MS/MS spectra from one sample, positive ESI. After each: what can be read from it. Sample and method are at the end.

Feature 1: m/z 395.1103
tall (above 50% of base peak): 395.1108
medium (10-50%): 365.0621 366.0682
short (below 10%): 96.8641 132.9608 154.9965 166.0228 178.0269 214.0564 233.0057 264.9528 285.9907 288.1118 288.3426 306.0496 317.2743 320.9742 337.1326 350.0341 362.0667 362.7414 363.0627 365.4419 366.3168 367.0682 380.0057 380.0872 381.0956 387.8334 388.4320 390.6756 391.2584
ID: The ion is C20H20NaO7+. Eluted at 5.7 min.

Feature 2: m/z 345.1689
tall (above 50% of base peak): 193.0494 [C10H9O4+ (loss of C10H16O)]
medium (10-50%): 133.0275 135.1164 [C10H15+] 178.0246
short (below 10%): 79.0536 81.0714 91.0537 93.0697 [C7H9+] 95.0842 107.0869 108.0695 108.0856 117.0368 121.0665 122.0317 133.0063 136.1234 144.0201 146.9753 153.1268 [C10H17O+ (loss of C10H8O4)] 172.0545 179.0334 193.0142 194.0496 205.0543 206.0567 207.0634 231.0689 246.1001 247.1022 285.0875 285.1105 298.2183 312.8894 327.1599 335.0897
ID: The ion is C20H25O5+. This scan alone may not settle the call. (p = 0.95). Eluted at 5.7 min.

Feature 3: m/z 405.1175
tall (above 50% of base peak): 405.1188 [C20H21O9+ (precursor)]
medium (10-50%): 332.0531 [C16H12O8+•] 347.0776 [C17H15O8+ (loss of C3H6O)] 357.0616 [C18H13O8+ (loss of C2H8O)] 375.0722 [C18H15O9+ (loss of C2H6)]
short (below 10%): 93.0419 125.0596 [C7H9O2+] 197.0097 270.0575 273.0867 275.0643 276.0574 289.0333 292.0943 293.0750 304.0741 315.0892 317.0303 [C15H9O8+ (loss of C5H12O)] 317.0675 329.0677 331.1271 333.0486 344.9509 346.8769 348.0792 356.9159 372.0889 375.0317 376.0676 382.8938 386.1528 389.1113 390.0966 391.0961 392.1035 403.1480
ID: Likely formula C20H20O9 ([M+H]+, ion C20H21O9+). Class: Flavonoids. (p = 0.80). Eluted at 6.0 min.
Possible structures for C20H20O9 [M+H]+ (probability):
  5,4'-Dihydroxy-3,6,7,8,3'-pentamethoxyflavone, COc1cc(-c2oc3c(OC)c(OC)c(OC)c(O)c3c(=O)c2OC)ccc1O 0.14
  5,3'-dihydroxy-3,6,7,8,4'-pentamethoxyflavone, COc1ccc(-c2oc3c(OC)c(OC)c(OC)c(O)c3c(=O)c2OC)cc1O 0.11
  COc1cc(-c2oc3c(OC)c(OC)c(O)c(OC)c3c(=O)c2OC)ccc1O 0.10
  COc1ccc(-c2oc3c(OC)c(OC)c(O)c(O)c3c(=O)c2OC)cc1OC 0.07
  COc1cc(-c2oc3cc(OC)c(OC)c(OC)c3c(=O)c2OC)c(O)cc1O 0.04
  something else 0.54

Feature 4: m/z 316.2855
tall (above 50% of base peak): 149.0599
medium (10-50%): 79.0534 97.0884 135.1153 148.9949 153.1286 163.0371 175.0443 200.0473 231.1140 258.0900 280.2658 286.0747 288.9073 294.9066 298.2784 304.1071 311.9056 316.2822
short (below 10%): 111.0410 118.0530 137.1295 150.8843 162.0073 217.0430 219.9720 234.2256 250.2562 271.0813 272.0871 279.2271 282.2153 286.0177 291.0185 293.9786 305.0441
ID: Ion formula probably C18H38NO3+. This scan alone may not settle the call. Eluted at 6.0 min.

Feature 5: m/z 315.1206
tall (above 50% of base peak): 149.0596 [C9H9O2+ (loss of C7H11NaO3)]
medium (10-50%): 84.9629 93.0657 95.0484 [C6H7O+] 105.0341 [C7H5O+] 230.9728 255.0971 285.9434 302.0686
short (below 10%): 121.0981 149.0195 150.0460 150.0652 151.0549 [C12H7+ (loss of C4H13NaO5)] 175.0408 190.8179 194.0377 199.0419 213.0517 [C11H10NaO3+ (loss of C5H10O2)] 239.0705 263.2268 295.9579
ID: Ion formula probably C16H20NaO5+. (p = 0.61). Eluted at 6.1 min.

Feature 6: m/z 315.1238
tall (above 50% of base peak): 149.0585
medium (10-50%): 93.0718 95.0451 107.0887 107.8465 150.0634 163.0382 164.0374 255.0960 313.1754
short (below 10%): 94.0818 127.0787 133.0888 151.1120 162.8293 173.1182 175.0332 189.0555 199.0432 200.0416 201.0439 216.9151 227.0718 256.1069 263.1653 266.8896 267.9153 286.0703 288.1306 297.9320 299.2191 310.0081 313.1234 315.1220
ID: Ion formula probably C18H19O5+. This scan alone may not settle the call. Eluted at 6.1 min.

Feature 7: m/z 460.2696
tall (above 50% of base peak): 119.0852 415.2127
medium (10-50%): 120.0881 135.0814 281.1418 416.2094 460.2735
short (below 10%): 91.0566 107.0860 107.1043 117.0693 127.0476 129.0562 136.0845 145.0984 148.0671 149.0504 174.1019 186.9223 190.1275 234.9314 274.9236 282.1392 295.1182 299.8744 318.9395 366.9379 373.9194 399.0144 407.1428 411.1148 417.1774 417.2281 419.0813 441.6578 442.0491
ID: Losses from the precursor: C2H7N to 415.2127. Fragments with one fitting formula: 119.0852 C9H11+, 107.0860 C8H11+. No confident formula. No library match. Eluted at 6.1 min.

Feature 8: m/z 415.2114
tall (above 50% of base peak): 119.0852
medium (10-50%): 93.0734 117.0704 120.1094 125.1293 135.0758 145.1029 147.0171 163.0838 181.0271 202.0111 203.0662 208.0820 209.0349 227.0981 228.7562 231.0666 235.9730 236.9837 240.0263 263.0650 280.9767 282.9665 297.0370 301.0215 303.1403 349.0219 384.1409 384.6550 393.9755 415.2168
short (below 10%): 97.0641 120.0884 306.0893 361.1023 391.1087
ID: Likely formula C24H30O6 ([M+H]+, ion C24H31O6+). Some main peaks are unassigned, so the spectrum may be mixed. Eluted at 6.1 min.

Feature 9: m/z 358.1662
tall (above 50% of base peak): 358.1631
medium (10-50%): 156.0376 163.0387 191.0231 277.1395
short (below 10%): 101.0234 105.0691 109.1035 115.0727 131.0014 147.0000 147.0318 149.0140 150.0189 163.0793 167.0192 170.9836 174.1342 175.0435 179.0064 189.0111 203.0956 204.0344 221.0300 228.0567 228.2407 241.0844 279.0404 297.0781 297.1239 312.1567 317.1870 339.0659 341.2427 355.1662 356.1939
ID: Fragments with one fitting formula: 101.0234 C4H5O3+. No confident formula. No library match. Eluted at 6.3 min.

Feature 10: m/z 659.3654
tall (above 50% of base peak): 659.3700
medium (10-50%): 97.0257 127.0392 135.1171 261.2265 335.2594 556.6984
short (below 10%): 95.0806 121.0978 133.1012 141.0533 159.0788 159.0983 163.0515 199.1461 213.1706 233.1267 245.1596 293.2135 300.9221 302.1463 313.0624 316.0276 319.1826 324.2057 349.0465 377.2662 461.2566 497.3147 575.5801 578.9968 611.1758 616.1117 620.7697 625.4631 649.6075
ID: Losses from the precursor: C12H20O10 to 335.2594. Fragments with one fitting formula: 135.1171 C10H15+, 133.1012 C10H13+, 127.0392 C6H7O3+, 121.0978 C4H13N2O2+. No confident formula. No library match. Eluted at 6.3 min.

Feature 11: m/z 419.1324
tall (above 50% of base peak): 419.1330 [C21H23O9+ (precursor)]
medium (10-50%): 389.0875 [C19H17O9+ (loss of C2H6)]
short (below 10%): 119.0800 165.0557 [C9H9O3+] 177.9631 191.0632 192.9371 227.0509 245.8162 247.0553 288.0403 308.9807 316.0493 324.0836 327.0961 328.0596 331.0468 340.0161 343.0779 344.0526 345.1104 346.0679 [C17H14O8+•] 352.9215 356.0572 357.0581 361.0931 [C18H17O8+ (loss of C3H6O)] 368.0890 371.0806 371.1754 374.0602 375.0074 386.0907 390.0875 393.9924 403.1040 [C20H19O9+ (loss of CH4)] 404.1105 [C20H20O9+•]
ID: Likely formula C21H22O9 ([M+H]+, ion C21H23O9+). Class: Flavonoids. This scan alone may not settle the call. (p = 0.77). Eluted at 6.3 min.

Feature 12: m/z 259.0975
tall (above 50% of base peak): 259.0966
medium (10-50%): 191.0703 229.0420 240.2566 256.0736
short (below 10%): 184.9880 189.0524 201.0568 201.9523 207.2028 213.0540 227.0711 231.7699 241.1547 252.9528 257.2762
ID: The ion is C15H15O4+. This scan alone may not settle the call. Eluted at 6.4 min.

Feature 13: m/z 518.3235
tall (above 50% of base peak): 184.0732 [C5H15NO4P+] 518.3226 [C26H49NO7P+ (precursor)]
medium (10-50%): 185.0753
short (below 10%): 81.0690 124.9987 147.1208 151.0128 161.1397 177.0566 177.1139 184.0234 184.9709 195.0669 216.1850 235.2091 244.2173 253.0683 256.2763 261.2168 315.1862 316.8207 323.1523 325.2377 336.2570 337.0970 353.2645 354.2742 376.9142 385.1778 395.4842 431.9525 461.7250 484.1061 486.3456 486.5233 498.4864
ID: Tentatively the lipid LPC 18:3 (C26H48NO7P, [M+H]+). This scan alone may not settle the call. (p = 0.53). Eluted at 6.4 min.

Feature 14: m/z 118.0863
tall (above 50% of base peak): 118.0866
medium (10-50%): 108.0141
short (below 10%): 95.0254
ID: Ion formula probably C5H12NO2+. Eluted at 6.5 min.

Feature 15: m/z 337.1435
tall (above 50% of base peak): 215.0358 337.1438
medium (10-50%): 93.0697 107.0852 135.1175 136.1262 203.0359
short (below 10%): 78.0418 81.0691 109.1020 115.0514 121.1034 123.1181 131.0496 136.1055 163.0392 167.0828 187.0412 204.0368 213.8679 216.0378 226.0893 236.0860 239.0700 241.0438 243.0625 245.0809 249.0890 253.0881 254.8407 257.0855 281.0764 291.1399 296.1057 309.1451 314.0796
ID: Ion formula probably C21H21O4+. This scan alone may not settle the call. Eluted at 6.7 min.

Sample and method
Source: Citrus sinensis
Acquired on: maXis 4G
Preparation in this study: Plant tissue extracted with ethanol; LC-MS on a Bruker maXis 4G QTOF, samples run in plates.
Hlb disease rating: 4
Strain: Ruby Red
Health: Sick
Material: Leaf
Genotype: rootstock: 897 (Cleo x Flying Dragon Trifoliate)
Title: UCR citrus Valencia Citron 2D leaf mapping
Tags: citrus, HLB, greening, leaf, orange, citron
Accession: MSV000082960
